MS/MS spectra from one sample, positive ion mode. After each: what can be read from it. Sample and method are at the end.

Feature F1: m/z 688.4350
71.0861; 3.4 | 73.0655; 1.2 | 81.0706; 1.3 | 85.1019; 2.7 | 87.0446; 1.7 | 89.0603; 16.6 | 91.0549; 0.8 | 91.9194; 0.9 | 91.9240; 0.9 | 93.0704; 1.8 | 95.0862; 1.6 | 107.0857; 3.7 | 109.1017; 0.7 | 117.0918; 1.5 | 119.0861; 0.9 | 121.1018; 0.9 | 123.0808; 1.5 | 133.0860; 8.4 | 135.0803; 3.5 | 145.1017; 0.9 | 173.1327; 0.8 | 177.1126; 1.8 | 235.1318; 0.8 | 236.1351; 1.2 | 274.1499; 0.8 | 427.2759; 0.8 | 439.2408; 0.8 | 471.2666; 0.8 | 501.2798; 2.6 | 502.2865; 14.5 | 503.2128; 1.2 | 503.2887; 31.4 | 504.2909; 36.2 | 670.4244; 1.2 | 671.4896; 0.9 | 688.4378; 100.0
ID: Small ions: 135.0803 C9H11O+, 133.0860 C6H13O3+, 107.0857 C8H11+, 93.0704 C7H9+, 89.0603 C4H9O2+, 71.0861 C5H11+. No confident formula. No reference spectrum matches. Elutes at 797 s.

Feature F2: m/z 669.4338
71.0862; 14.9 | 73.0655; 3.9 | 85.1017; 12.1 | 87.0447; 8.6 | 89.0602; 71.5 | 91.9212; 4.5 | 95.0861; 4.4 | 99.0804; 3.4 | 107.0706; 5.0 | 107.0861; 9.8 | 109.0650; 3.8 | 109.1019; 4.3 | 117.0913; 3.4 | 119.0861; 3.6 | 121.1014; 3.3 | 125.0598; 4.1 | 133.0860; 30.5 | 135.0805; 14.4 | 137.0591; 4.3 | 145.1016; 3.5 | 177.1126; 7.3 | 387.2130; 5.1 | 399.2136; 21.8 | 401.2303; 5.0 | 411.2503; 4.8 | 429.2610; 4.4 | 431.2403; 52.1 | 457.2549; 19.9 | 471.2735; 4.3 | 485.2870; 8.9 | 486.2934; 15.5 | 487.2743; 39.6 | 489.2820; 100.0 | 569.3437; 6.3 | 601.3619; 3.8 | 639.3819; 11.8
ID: Small ions: 135.0805 C9H11O+, 133.0860 C6H13O3+, 107.0861 C8H11+, 89.0602 C4H9O2+, 87.0447 C4H7O2+, 85.1017 C6H13+. No confident formula. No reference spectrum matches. Elutes at 794 s.

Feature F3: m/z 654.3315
83.0487; 21.3 "C5H7O+" | 91.0537; 4.3 "C7H7+" | 119.0858; 2.4 | 141.0698; 5.3 "C11H9+" | 147.1168; 28.3 "C11H15+" | 151.0157; 2.8 | 159.0804; 4.1 "C11H11O+" | 163.0151; 2.8 | 169.0761; 2.2 | 175.0153; 4.3 "C6H8O4P+" | 227.0466; 3.8 | 239.0464; 7.9 "C11H12O4P+" | 295.1094; 2.3 | 337.0234; 44.3 "C11H15O8P2+" | 393.0859; 18.0 "C15H23O8P2+" | 413.0548; 2.2 | 469.1182; 11.0 "C21H27O8P2+ (loss of C12H27N)" | 525.1805; 33.2 "C25H35O8P2+ (loss of C8H19N)" | 581.2426; 87.2 "C29H43O8P2+ (loss of C4H11N)" | 637.3052; 100.0 "C33H51O8P2+ (loss of NH3)"
ID: [M+NH4]+ of C33H50O8P2; best candidate, uncertain: CC(C)(C)c1ccc(OP2(=O)OCC3(CO2)COP(=O)(Oc2ccc(C(C)(C)C)cc2C(C)(C)C)OC3)c(C(C)(C)C)c1. Class: Organic phosphoric acids and derivatives. Estimated probability 0.66. Elutes at 814 s.
Candidates for C33H50O8P2 [M+NH4]+, with the chance of each: CC(C)(C)c1ccc(OP2(=O)OCC3(CO2)COP(=O)(Oc2ccc(C(C)(C)C)cc2C(C)(C)C)OC3)c(C(C)(C)C)c1: 66%; not listed: 34%

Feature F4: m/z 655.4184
79.0552; 5.3 "C6H7+" | 88.0778; 5.3 | 91.0550; 12.1 "C7H7+" | 91.9209; 6.5 | 93.0708; 17.6 "C7H9+" | 95.0865; 7.1 "C7H11+" | 96.1344; 4.8 | 99.0809; 24.0 "C6H11O+" | 104.9965; 5.1 | 105.0703; 6.0 "C8H9+" | 107.0863; 21.5 "C8H11+" | 109.1017; 6.1 "C8H13+" | 119.0858; 7.0 "C9H11+" | 125.0968; 6.8 "C8H13O+" | 135.0813; 17.0 "C9H11O+" | 141.1286; 4.5 "C9H17O+" | 145.1016; 6.5 "C11H13+" | 150.1250; 4.9 | 181.0541; 5.2 | 377.1554; 5.5 | 406.7433; 5.9 | 471.2719; 49.5 "C26H40NaO6+ (loss of C11H20O2)" | 472.2750; 100.0 | 524.2430; 6.2 | 532.1215; 5.5 | 638.4171; 7.0
ID: Likely formula C37H60O8 ([M+Na]+, ion C37H60NaO8+). Estimated probability 0.81. Elutes at 808 s.

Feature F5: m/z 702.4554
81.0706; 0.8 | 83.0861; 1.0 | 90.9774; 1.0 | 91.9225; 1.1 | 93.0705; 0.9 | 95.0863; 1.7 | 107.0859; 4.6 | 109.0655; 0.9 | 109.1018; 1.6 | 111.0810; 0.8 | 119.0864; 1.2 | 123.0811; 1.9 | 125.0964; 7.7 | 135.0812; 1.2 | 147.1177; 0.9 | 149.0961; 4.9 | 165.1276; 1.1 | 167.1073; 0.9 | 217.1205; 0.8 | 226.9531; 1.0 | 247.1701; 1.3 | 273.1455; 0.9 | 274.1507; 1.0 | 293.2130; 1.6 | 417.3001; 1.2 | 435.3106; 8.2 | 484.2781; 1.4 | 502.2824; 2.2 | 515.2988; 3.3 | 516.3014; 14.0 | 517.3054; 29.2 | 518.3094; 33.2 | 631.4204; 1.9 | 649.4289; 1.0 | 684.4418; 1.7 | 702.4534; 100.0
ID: Small ions: 149.0961 C10H13O+, 125.0964 C8H13O+, 123.0811 C8H11O+, 107.0859 C8H11+. No confident formula. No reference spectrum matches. Elutes at 802 s.

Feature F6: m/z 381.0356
70.9956; 3.1 | 114.9673; 19.5 "C4H3S2+" | 120.0445; 4.0 | 190.0320; 4.9 "C10H8NOS+ (loss of C9H5NO2S)" | 234.0041; 100.0 "C11H8NOS2+ (loss of C8H5NO2)" | 261.9990; 15.6 "C12H8NO2S2+ (loss of C7H5NO)" | 381.0360; 69.7 "C19H13N2O3S2+ precursor"
ID: Best ion formula, uncertain: C19H13N2O3S2+. Estimated probability 0.67. Elutes at 801 s.

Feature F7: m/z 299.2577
71.0862; 20.7 "C5H11+" | 79.0547; 0.7 | 81.0705; 19.3 "C6H9+" | 83.0861; 12.1 "C6H11+" | 85.0654; 0.9 | 85.1018; 15.5 "C6H13+" | 89.0603; 2.1 | 93.0703; 0.7 | 95.0860; 24.0 "C7H11+" | 97.0653; 0.6 | 97.1016; 8.4 "C7H13+" | 99.0809; 0.5 | 103.0758; 1.4 "C5H11O2+ (loss of C13H24O)" | 109.1015; 12.6 "C8H13+ (loss of C10H22O3)" | 111.1172; 5.3 "C8H15+ (loss of C10H20O3)" | 117.0913; 0.6 | 121.1015; 0.5 | 123.1170; 7.4 "C9H15+ (loss of C9H20O3)" | 125.1327; 1.9 "C9H17+ (loss of C9H18O3)" | 137.1325; 3.5 "C10H17+ (loss of C8H18O3)" | 149.1328; 0.6 | 151.1480; 1.6 "C11H19+ (loss of C7H16O3)" | 187.1696; 0.7 | 205.1954; 0.5 | 207.2106; 1.1 "C15H27+ (loss of C3H8O3)" | 223.2055; 0.5 | 243.2319; 7.1 "C15H31O2+ (loss of C3H4O)" | 299.2580; 100.0 "C18H35O3+ precursor"
ID: Tentatively the lipid MG 15:0 (C18H36O4, [M+H-H2O]+). Estimated probability 0.56. Elutes at 800 s.

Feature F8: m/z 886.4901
95.0492; 5.7 "C6H7O+" | 123.0807; 5.5 "C8H11O+" | 166.8550; 6.0 | 196.0577; 42.7 "C7H11NNaO4+" | 205.1207; 6.5 "C11H18NaO2+" | 214.0696; 9.8 "C7H13NNaO5+" | 221.0195; 4.8 | 273.1467; 27.0 "C15H22NaO3+" | 274.1487; 14.8 | 378.1880; 77.8 | 379.1906; 53.0 "C24H27O4+" | 380.1961; 35.2 "C22H29NaO4+•" | 396.2003; 9.1 "C18H31NNaO7+" | 473.7127; 6.3 | 499.2640; 36.3 | 500.2695; 78.0 | 501.2741; 100.0 "C28H39NO7+•" | 515.3023; 28.4 "C30H43O7+"
ID: Best ion formula, uncertain: C46H73NNaO14+. Estimated probability 0.70. Elutes at 804 s.
Candidates for C46H73NO14 [M+Na]+, with the chance of each: CC=CC1OC(O)(C(C)C(O)C(C)C2OC(=O)C(OC)=CC(C)=CC(C)C(O)C(CC)C(=O)C(C)CC(C)=CC=CC2OC)CC(OC2CC(O)C(OC(N)=O)C(C)O2)C1C (in silico): 15%; not listed: 85%

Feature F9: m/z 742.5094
81.0704; 16.3 "C6H9+" | 83.0860; 8.7 "C6H11+" | 93.0703; 13.5 "C7H9+" | 95.0859; 24.7 "C7H11+" | 105.0702; 13.6 "C8H9+" | 107.0859; 72.4 "C8H11+" | 109.0651; 16.5 "C7H9O+" | 109.1015; 22.8 "C8H13+" | 111.0807; 9.9 "C7H11O+" | 119.0857; 13.6 "C9H11+" | 121.1013; 18.7 "C9H13+" | 123.0806; 30.1 "C8H11O+" | 125.0962; 100.0 "C8H13O+" | 133.1012; 13.6 "C10H13+" | 135.0804; 20.1 "C9H11O+" | 135.1167; 9.9 "C10H15+" | 137.0960; 15.9 "C9H13O+" | 147.1167; 8.4 "C11H15+" | 149.0960; 68.1 "C10H13O+" | 149.1323; 9.2 "C11H17+" | 151.1116; 8.7 "C10H15O+" | 153.0909; 9.5 "C9H13O2+" | 159.1167; 20.0 "C12H15+" | 161.1323; 8.7 "C12H17+" | 163.1117; 10.7 "C11H15O+" | 167.1065; 34.1 "C10H15O2+" | 177.1273; 12.7 "C12H17O+" | 207.1377; 10.0 "C13H19O2+" | 247.1690; 15.2 "C16H23O2+" | 265.1794; 21.0 "C16H25O3+" | 349.2372; 9.6 "C21H33O4+" | 449.2886; 10.1 | 461.3264; 8.3 "C28H45O5+" | 639.4248; 13.1 "C39H59O7+ (loss of CH13NO4)" | 657.4356; 40.8 "C39H61O8+ (loss of CH11NO3)" | 675.4461; 35.7 "C39H63O9+ (loss of CH9NO2)"
ID: [M+NH4]+ of C40H68O11; best candidate, uncertain: Nigericin, COC1CC(CC2CCC(C)C(C(C)C(=O)O)O2)OC2(OC(C)(C3CCC(C)(C4OC(C5OC(O)(CO)C(C)CC5C)CC4C)O3)CC2C)C1C. Estimated probability 0.52. Elutes at 816 s.
Candidates for C40H68O11 [M+NH4]+, with the chance of each: Nigericin, COC1CC(CC2CCC(C)C(C(C)C(=O)O)O2)OC2(OC(C)(C3CCC(C)(C4OC(C5OC(O)(CO)C(C)CC5C)CC4C)O3)CC2C)C1C: 52%; Abierixin, COC1CC(CC(O)CCC(C)C=C(C)C(=O)O)OC2(OC(C)(C3CCC(C)(C4OC(C5OC(O)(CO)C(C)CC5C)CC4C)O3)CC2C)C1C: 12%; CC1CC(C)C(O)(CO)OC1C1CC(C)C(C2(C)CCC(C3(C)CC(C)C4(OC(CC5CCC(C)C(C(C)C(=O)O)O5)CC(CO)C4C)O3)O2)O1: 4%; not listed: 32%

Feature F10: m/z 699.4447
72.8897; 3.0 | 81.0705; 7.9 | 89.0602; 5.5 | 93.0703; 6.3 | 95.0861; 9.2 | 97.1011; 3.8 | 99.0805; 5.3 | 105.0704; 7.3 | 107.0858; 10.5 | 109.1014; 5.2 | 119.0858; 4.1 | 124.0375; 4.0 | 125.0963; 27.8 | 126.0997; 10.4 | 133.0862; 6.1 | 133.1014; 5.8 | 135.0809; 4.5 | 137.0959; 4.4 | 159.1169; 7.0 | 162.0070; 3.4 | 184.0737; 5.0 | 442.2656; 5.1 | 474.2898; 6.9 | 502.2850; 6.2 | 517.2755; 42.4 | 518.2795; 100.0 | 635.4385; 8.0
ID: Small ions: 159.1169 C12H15+, 133.1014 C10H13+, 133.0862 C6H13O3+, 125.0963 C8H13O+, 109.1014 C8H13+, 107.0858 C8H11+, 105.0704 C8H9+, 99.0805 C6H11O+, 95.0861 C7H11+, 93.0703 C7H9+, 89.0602 C4H9O2+, 81.0705 C6H9+. No confident formula. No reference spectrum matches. Elutes at 790 s.

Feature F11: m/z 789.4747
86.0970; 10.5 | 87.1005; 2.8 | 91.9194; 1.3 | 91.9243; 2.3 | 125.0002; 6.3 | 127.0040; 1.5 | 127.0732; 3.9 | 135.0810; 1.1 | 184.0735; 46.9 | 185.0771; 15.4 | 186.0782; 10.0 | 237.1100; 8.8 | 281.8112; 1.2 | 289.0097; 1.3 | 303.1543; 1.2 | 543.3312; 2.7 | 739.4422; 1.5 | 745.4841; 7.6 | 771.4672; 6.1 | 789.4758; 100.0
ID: Neutral losses: H2O to 771.4672. Small ions: 86.0970 C5H12N+. No confident formula. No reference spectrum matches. Elutes at 789 s.

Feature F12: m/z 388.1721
79.0549; 24.1 "C6H7+" | 81.0705; 61.3 "C6H9+" | 82.0737; 16.9 | 93.0704; 68.7 "C7H9+" | 94.0737; 32.9 | 95.0496; 15.1 "C6H7O+" | 95.0861; 44.5 "C7H11+" | 96.0895; 23.0 | 105.0702; 28.0 "C8H9+" | 106.0736; 16.9 | 107.0860; 63.3 "C8H11+" | 108.0893; 31.8 | 109.0653; 19.0 "C7H9O+" | 119.0858; 24.1 "C9H11+" | 121.0652; 25.6 "C8H9O+" | 121.1015; 37.0 "C9H13+" | 122.0683; 13.3 | 122.1044; 15.5 | 123.0809; 31.2 "C8H11O+" | 124.0838; 17.4 | 133.1013; 23.1 "C10H13+" | 134.1043; 20.3 | 135.1170; 41.7 "C10H15+" | 136.1204; 26.8 | 137.0962; 14.1 "C9H13O+" | 149.0966; 19.7 "C10H13O+" | 150.0995; 17.5 | 163.1474; 22.2 | 164.1516; 17.7 | 167.0703; 33.5 "C9H11O3+" | 168.0735; 15.0 | 248.0890; 61.0 "C11H15NNaO4+ (loss of C8H12O2)" | 310.0898; 84.0 | 326.1722; 82.6 "C17H26O6+•" | 370.1613; 17.8 | 388.1736; 100.0 "C19H27NNaO6+ precursor"
ID: Likely formula C19H27NO6 ([M+Na]+, ion C19H27NNaO6+). This scan alone may not settle the call. Estimated probability 0.80. Elutes at 806 s.
Candidates for C19H27NO6 [M+Na]+, with the chance of each: Harzianic acid, CCCC=CC=CC(O)=C1C(=O)C(CC(O)(C(=O)O)C(C)C)N(C)C1=O: 32%; not listed: 68%

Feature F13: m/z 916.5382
196.0581; 33.1 "C7H11NNaO4+" | 205.1209; 4.6 "C11H18NaO2+" | 214.0695; 4.0 | 219.1361; 2.7 | 273.1465; 4.6 "C15H22NaO3+" | 378.1886; 69.2 "C18H29NNaO6+" | 392.2034; 23.5 | 485.3236; 2.6 | 497.2918; 2.1 | 515.2978; 34.0 "C28H44NaO7+" | 529.3138; 100.0 "C29H46NaO7+" | 916.5382; 48.9 "C48H79NNaO14+ precursor"
ID: Best ion formula, uncertain: C48H79NNaO14+. Estimated probability 0.65. Elutes at 801 s.

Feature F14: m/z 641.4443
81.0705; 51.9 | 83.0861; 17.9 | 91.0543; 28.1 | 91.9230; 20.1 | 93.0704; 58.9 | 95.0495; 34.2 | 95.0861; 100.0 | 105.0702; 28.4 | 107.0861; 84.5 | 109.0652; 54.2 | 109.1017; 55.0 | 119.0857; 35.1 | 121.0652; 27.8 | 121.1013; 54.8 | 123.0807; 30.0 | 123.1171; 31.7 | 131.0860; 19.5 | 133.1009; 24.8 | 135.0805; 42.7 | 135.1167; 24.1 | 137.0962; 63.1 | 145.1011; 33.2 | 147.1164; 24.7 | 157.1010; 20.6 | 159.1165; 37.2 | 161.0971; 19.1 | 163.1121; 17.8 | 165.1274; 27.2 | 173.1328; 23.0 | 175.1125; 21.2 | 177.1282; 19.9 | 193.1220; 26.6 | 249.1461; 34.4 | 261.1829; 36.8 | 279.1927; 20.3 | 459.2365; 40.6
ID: Small ions: 173.1328 C13H17+, 165.1274 C11H17O+, 163.1121 C11H15O+, 157.1010 C12H13+, 145.1011 C11H13+, 137.0962 C9H13O+, 135.1167 C10H15+, 135.0805 C9H11O+, 131.0860 C10H11+, 123.1171 C9H15+, 123.0807 C8H11O+, 121.1013 C9H13+, 121.0652 C8H9O+, 119.0857 C9H11+, 109.1017 C8H13+, 109.0652 C7H9O+, 107.0861 C8H11+, 105.0702 C8H9+, 95.0861 C7H11+, 95.0495 C6H7O+, 93.0704 C7H9+, 91.0543 C7H7+, 83.0861 C6H11+, 81.0705 C6H9+. No confident formula. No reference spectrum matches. Elutes at 811 s.

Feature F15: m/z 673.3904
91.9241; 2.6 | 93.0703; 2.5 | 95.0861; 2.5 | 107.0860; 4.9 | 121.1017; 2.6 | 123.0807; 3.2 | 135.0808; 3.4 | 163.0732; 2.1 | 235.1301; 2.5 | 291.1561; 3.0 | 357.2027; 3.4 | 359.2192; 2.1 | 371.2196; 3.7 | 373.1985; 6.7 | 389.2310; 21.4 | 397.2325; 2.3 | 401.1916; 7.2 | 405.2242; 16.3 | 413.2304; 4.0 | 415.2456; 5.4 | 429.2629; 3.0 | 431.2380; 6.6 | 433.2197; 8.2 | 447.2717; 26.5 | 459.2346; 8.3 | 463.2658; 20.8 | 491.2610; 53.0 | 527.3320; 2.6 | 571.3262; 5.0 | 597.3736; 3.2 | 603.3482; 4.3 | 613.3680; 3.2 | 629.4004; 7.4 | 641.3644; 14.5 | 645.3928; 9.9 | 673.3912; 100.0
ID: Neutral losses: CH4O to 641.3644. Small ions: 135.0808 C9H11O+, 123.0807 C8H11O+, 107.0860 C8H11+. No confident formula. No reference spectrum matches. Elutes at 805 s.

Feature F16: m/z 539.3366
71.0862; 23.4 "C5H11+" | 81.0705; 10.0 "C6H9+" | 83.0497; 17.4 "C5H7O+" | 85.1017; 20.5 "C6H13+" | 89.0602; 100.0 | 91.0547; 8.9 "C7H7+" | 93.0704; 14.6 "C7H9+" | 95.0860; 13.6 "C7H11+" | 105.0702; 17.2 "C8H9+" | 107.0859; 27.0 "C8H11+" | 109.0652; 13.4 "C7H9O+" | 109.1014; 8.6 "C8H13+" | 119.0858; 19.7 "C9H11+" | 121.1014; 13.3 "C9H13+" | 131.0857; 10.0 "C10H11+" | 133.0861; 40.6 | 133.1014; 19.6 "C10H13+" | 135.1167; 8.3 "C10H15+" | 145.1012; 18.4 "C11H13+" | 147.1168; 10.6 "C11H15+" | 153.0546; 75.6 "C8H9O3+" | 159.1168; 12.1 "C12H15+" | 161.0961; 26.2 "C11H13O+" | 161.1323; 8.5 "C12H17+" | 163.1117; 25.7 "C11H15O+" | 165.0547; 12.1 "C9H9O3+" | 173.1324; 10.4 "C13H17+" | 177.1123; 9.3 | 187.1118; 9.3 "C13H15O+" | 189.1275; 12.9 "C13H17O+" | 191.1068; 9.4 "C12H15O2+" | 201.1275; 11.6 "C14H17O+" | 203.1430; 8.8 "C14H19O+" | 207.1014; 15.3 "C12H15O3+" | 265.1434; 22.8 "C15H21O4+" | 539.3337; 10.1 "C33H47O6+ precursor"
ID: Best ion formula, uncertain: C33H47O6+. This ion alone may not settle the call. Estimated probability 0.81. Elutes at 797 s.

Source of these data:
Species: Streptomyces scabies
Acquired on: Q Exactive
Study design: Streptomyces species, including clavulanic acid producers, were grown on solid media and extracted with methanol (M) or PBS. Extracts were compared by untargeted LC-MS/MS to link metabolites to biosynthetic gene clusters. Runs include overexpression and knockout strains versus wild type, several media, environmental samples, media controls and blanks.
Extract: methanol
Genotype: wild type
Medium: YMS
Data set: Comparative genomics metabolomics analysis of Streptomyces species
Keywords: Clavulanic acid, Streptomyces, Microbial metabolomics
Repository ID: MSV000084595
